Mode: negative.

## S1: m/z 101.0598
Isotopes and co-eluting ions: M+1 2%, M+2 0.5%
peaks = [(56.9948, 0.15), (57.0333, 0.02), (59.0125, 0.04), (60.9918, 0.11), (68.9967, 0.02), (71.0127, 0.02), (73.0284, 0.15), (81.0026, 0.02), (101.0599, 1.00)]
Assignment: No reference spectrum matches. No confident formula. Losses from the precursor: C2H4 to 73.0284, C3H6 to 59.0125. Retention time: 11 s.

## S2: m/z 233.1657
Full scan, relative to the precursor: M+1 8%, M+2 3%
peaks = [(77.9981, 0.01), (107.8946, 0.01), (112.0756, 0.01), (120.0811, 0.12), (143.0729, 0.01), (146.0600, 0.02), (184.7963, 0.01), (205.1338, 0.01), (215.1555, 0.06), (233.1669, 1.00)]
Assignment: C14H21N2O-; most likely C14H22N2O as [M-H]-. No structure assigned. Retention time: 12 s.

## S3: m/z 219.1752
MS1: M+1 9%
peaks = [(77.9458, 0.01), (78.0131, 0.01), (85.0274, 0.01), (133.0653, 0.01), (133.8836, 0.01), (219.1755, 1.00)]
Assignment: Best ion formula, uncertain: C15H23O-. Retention time: 27 s.

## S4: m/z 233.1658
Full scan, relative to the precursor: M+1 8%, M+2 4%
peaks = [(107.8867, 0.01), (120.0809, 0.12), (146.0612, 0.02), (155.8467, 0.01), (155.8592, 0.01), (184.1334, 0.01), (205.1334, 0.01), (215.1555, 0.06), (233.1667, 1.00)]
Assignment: C14H21N2O-; most likely C14H22N2O as [M-H]-. No structure assigned. Retention time: 95 s.

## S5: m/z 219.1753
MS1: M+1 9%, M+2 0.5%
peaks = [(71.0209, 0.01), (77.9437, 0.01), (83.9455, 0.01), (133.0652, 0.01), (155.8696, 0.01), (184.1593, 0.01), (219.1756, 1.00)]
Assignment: Best ion formula, uncertain: C15H23O-. A better scan would help confirm this. Retention time: 103 s.

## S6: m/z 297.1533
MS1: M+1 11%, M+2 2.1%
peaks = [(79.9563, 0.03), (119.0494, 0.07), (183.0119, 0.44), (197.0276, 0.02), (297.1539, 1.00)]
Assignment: Tentatively 4-decan-3-ylbenzenesulfonic acid, CCCCCCCC(CC)c1ccc(S(=O)(=O)O)cc1 or a related isomer (C16H26O3S, [M-H]-). Likely class: Benzene and substituted derivatives. Retention time: 164 s.
Peak formulas, by exact mass: m/z 297.1539 precursor | m/z 197.0276 C9H9O3S- | m/z 183.0119 C8H7O3S-
Possible structures for C16H26O3S [M-H]- (probability): 0.26 4-decan-3-ylbenzenesulfonic acid, CCCCCCCC(CC)c1ccc(S(=O)(=O)O)cc1 | 0.13 4-decan-5-ylbenzenesulfonic acid, CCCCCC(CCCC)c1ccc(S(=O)(=O)O)cc1 | 0.10 C10-LAS, CCCCCCC(CCC)c1ccc(S(=O)(=O)O)cc1 | 0.09 4-decan-2-ylbenzenesulfonic acid, CCCCCCCCC(C)c1ccc(S(=O)(=O)O)cc1 | 0.42 something else

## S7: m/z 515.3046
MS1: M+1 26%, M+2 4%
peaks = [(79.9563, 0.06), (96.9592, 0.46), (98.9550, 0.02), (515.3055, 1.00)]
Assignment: C27H47O7S-; most likely C27H48O7S as [M-H]-. No structure assigned. Retention time: 174 s.

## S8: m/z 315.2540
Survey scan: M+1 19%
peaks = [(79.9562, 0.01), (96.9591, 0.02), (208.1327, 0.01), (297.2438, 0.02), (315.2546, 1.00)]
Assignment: C18H35O4-; most likely C18H36O4 as [M-H]-. No structure assigned. Retention time: 184 s.

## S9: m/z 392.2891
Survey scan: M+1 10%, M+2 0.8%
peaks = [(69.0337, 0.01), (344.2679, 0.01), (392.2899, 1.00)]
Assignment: Ion formula C24H39O4-; adduct and structure open. The selected precursor is its M+1 isotope peak. Retention time: 202 s.

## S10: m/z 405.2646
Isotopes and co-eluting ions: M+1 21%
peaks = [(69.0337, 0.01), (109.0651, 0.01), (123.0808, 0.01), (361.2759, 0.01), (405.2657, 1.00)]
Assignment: Ion formula C24H37O5-; adduct and structure open. Retention time: 209 s.

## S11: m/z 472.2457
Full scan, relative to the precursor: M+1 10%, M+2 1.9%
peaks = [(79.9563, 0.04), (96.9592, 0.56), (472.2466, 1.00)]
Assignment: Ion formula C24H39O7S-; adduct and structure open. The selected precursor is its M+1 isotope peak. Retention time: 209 s.

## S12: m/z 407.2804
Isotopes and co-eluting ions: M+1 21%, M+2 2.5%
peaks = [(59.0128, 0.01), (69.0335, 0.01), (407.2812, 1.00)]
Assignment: Best ion formula, uncertain: C24H39O5-. Retention time: 211 s.

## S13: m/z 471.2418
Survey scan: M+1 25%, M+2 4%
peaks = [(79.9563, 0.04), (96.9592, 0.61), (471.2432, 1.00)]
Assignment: Best ion formula, uncertain: C24H39O7S-. A better scan would help confirm this. Retention time: 215 s.

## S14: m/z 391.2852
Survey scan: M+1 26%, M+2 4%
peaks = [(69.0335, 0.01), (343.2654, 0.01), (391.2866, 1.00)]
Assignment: Ion formula C24H39O4-; adduct and structure open. Retention time: 215 s.

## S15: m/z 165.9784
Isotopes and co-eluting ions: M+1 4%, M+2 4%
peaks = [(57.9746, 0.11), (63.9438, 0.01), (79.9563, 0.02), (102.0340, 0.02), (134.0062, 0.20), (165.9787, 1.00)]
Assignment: Ion formula C7H4NS2-; adduct and structure open. A better scan would help confirm this. Retention time: 238 s.

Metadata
Organism: Homo sapiens
Acquired on: Thermo Q Exactive HF hybrid Orbitrap
Preparation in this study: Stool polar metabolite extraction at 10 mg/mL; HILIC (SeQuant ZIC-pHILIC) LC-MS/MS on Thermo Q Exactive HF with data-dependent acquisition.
Sample: time: infancy; material: feces; clinical group: not peanut allergic (tolerant); allergic infant: Tolerant infant; chromatography: HILIC; SeQuant ZIC-pHILIC (150 x 2.1 mm,5um)
Study: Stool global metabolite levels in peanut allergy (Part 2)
